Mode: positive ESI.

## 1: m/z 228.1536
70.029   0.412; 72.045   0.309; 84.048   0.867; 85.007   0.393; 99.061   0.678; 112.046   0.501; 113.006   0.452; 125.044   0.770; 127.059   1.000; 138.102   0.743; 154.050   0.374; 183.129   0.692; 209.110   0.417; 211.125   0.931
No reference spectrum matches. Formula: undetermined. RT = 0.4 min

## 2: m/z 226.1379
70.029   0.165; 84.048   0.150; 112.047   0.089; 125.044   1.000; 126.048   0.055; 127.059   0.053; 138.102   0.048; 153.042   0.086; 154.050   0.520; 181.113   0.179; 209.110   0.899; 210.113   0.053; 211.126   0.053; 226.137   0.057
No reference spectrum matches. Formula: undetermined. Precursor loses NH3 to 209.110. RT = 0.4 min

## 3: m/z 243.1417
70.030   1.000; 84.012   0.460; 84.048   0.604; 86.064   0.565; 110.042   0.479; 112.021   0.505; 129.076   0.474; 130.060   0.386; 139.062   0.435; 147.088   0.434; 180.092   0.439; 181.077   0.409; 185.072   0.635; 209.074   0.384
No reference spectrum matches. Formula: undetermined. RT = 0.3 min

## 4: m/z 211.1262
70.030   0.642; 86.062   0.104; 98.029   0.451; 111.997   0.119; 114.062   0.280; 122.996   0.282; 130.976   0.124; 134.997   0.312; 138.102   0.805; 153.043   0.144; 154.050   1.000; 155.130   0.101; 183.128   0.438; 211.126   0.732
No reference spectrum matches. Formula: undetermined. RT = 0.1 min

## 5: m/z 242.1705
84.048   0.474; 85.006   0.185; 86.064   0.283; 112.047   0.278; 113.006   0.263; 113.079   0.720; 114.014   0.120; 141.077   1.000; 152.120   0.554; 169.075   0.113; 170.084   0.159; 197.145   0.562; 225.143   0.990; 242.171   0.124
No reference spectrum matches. Formula: undetermined. Precursor loses NH3 to 225.143. Fragments with one fitting formula: 141.077 C5H9N4O+. RT = 0.7 min

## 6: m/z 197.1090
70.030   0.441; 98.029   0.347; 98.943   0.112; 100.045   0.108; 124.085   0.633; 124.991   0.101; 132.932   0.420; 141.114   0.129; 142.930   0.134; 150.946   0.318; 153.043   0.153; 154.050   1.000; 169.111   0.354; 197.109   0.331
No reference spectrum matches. Formula: undetermined. RT = 0.2 min

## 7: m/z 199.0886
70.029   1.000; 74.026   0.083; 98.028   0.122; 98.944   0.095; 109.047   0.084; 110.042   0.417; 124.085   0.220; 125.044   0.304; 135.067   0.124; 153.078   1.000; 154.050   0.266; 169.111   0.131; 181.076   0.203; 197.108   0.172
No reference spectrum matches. Formula: undetermined. RT = 0.4 min

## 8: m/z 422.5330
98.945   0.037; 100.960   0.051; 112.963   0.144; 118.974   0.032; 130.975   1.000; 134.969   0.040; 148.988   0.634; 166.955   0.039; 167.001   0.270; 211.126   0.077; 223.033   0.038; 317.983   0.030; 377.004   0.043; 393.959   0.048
Likely inorganic or metal-containing ion. RT = 0.1 min

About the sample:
Study organism: Skin microbe isolates
Mass spectrometer: impact HD
This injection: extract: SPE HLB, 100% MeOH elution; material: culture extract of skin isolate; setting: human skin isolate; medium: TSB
Title: Human Skin Microbiome Isolates
